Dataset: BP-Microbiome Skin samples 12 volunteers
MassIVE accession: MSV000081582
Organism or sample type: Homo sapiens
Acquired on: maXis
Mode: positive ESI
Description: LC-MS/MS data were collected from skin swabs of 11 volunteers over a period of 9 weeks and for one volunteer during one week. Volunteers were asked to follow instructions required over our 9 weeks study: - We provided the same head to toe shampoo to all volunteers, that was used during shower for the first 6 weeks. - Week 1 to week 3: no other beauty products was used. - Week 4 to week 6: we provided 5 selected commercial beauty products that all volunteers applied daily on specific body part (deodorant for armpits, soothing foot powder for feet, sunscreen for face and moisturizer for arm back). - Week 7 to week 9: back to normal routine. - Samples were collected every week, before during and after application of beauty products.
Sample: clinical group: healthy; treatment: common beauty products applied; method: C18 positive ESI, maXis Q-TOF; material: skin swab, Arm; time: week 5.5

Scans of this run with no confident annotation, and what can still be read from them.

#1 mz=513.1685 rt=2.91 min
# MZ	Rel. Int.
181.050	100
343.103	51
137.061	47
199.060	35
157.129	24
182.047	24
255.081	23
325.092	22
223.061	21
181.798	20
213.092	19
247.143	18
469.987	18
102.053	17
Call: Low-mass fragments fit 102.053 C4H8NO2+.

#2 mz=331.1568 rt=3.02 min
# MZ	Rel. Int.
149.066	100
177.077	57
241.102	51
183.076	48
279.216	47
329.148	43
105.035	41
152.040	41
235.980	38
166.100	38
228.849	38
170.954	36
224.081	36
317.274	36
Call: Ion formula probably C19H23O5+. A better scan would help confirm this. Some main peaks are unassigned, so the spectrum may be mixed.

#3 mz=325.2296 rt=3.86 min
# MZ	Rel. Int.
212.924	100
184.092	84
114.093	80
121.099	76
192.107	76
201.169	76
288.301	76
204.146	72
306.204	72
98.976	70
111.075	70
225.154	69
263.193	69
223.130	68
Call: Ion formula C21H29N2O+; adduct and structure open. A better scan would help confirm this. Some main peaks are unassigned, so the spectrum may be mixed.

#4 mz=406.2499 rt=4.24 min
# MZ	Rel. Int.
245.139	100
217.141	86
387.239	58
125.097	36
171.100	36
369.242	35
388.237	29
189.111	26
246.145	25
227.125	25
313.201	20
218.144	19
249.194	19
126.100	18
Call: Neutral losses: H2O to 388.237.

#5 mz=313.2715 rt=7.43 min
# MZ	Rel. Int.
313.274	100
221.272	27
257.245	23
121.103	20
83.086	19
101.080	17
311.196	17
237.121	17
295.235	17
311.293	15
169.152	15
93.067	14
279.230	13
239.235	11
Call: Ion formula probably C19H37O3+. A better scan would help confirm this.

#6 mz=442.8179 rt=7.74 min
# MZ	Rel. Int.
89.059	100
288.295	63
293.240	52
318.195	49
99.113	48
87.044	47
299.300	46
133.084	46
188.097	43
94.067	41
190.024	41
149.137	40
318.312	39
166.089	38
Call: Low-mass fragments fit 89.059 C4H9O2+, 87.044 C4H7O2+.
